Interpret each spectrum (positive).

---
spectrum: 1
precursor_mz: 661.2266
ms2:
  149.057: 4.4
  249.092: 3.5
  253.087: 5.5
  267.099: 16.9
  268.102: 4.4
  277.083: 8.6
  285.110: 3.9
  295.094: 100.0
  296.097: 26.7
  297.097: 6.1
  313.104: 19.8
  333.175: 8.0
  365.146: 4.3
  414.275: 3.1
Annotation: Tentative composition C36H37O12+. (p = 0.66). Observed at 4.1 min.
Annotated peaks: 313.104 = C18H17O5+; 295.094 = C18H15O4+; 277.083 = C18H13O3+; 267.099 = C17H15O3+; 253.087 = C9H17O8+

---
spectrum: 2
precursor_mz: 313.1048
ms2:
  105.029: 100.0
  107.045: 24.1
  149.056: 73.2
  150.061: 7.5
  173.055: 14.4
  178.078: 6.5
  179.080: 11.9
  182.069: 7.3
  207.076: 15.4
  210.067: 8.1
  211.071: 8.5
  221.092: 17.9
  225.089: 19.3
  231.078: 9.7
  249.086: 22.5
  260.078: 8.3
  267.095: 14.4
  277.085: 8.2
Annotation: Tentative composition C18H17O5+. This scan alone may not settle the call. Some main peaks are unassigned, so the spectrum may be mixed. Observed at 4.1 min.

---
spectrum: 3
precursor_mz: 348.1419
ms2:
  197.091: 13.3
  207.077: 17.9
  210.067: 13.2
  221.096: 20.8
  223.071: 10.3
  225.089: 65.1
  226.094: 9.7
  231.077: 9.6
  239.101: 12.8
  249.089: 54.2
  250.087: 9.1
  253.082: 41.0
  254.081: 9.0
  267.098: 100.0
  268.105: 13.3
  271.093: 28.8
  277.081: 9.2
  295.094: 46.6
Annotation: C18H22NO6+; most likely C18H18O6 as [M+NH4]+. No structure assigned. (p = 0.79). Observed at 4.1 min.
Ranked candidates for C18H18O6 [M+NH4]+: O=C(O)CCc1ccc(O)c(-c2cc(CCC(=O)O)ccc2O)c1 (27%); O=C(O)CCCC1=C(CCCC(=O)O)C(=O)c2ccccc2C1=O (4%); something else (69%)
Annotated peaks: 295.094 = C18H15O4+ loss of 2 H2O + NH3; 277.081 = C18H13O3+ loss of H9NO3; 271.093 = C16H15O4+ loss of C2H7NO2; 268.105 = C17H16O3+•; 267.098 = C17H15O3+ loss of CH7NO3; 253.082 = C16H13O3+ loss of C2H9NO3; 249.089 = C17H13O2+ loss of CH9NO4; 231.077 = C17H11O+; 225.089 = C15H13O2+

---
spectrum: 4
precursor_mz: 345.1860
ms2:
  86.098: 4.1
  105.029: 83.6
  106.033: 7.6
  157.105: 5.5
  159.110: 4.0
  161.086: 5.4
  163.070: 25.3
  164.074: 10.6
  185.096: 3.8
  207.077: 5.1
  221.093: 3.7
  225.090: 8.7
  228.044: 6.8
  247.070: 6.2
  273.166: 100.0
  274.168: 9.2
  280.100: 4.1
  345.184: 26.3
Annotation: C15H30NaO7+; most likely C15H30O7 as [M+Na]+. No structure assigned. This scan alone may not settle the call. (p = 0.86). Observed at 4.0 min.
Ranked candidates for C15H30O7 [M+Na]+: CCCCOCCOCCOCCOCCOCCC(=O)O (21%); CC(O)COC(C)COC(C)COC(C)COCCC(=O)O (6%); CC(O)COC(C)COC(C)COC(C)COC(C)C(=O)O (in silico) (5%); something else (68%)

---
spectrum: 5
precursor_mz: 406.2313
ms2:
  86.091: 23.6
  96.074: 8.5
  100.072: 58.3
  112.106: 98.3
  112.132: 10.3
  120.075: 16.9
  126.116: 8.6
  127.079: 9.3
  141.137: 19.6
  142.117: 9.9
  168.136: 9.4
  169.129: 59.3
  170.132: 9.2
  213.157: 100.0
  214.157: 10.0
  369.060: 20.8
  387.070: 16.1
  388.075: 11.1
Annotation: Tentative composition C21H32N3O5+. This scan alone may not settle the call. Some main peaks are unassigned, so the spectrum may be mixed. Observed at 4.1 min.

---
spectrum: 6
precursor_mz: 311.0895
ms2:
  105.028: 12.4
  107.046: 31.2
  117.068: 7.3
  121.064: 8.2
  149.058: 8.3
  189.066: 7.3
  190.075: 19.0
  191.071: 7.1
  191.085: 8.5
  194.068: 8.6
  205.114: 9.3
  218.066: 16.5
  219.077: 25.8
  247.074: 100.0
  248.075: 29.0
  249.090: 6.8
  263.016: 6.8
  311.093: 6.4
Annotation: Tentative composition C18H15O5+. (p = 0.79). Observed at 3.9 min.
Annotated peaks: 247.074 = C17H11O2+ loss of CH2O2 + H2O; 219.077 = C16H11O+ loss of C2H4O4; 190.075 = C15H10+•; 149.058 = C9H9O2+; 121.064 = C8H9O+; 117.068 = C9H9+

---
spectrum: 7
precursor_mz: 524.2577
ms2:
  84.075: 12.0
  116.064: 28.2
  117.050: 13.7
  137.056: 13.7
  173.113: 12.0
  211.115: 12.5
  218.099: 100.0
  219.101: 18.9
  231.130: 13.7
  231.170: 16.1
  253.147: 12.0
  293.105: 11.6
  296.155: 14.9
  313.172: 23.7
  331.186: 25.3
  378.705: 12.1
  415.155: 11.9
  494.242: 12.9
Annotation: Precursor loses CH2O to 494.242. Observed at 3.8 min.

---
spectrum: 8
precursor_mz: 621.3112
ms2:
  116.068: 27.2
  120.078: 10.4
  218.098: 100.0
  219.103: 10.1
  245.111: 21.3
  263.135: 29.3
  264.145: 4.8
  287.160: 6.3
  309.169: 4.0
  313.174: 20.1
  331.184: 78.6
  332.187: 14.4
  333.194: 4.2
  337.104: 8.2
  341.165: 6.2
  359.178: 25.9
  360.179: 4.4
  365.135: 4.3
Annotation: C30H45N4O10+; most likely C30H44N4O10 as [M+H]+. No structure assigned. (p = 0.85). Observed at 3.9 min.
Annotated peaks: 359.178 = C16H27N2O7+; 333.194 = C22H25N2O+; 331.184 = C15H27N2O6+; 313.174 = C15H25N2O5+; 309.169 = C18H21N4O+; 287.160 = C18H23O3+; 264.145 = C17H18N3+; 263.135 = C14H19N2O3+; 245.111 = C10H17N2O5+; 120.078 = C8H10N+

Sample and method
Species: Mus musculus
Acquired on: maXis
Material: feces
Strain: C57BL/6NHsd
Title: Letrozole Treated Mice Fecal Metabolome
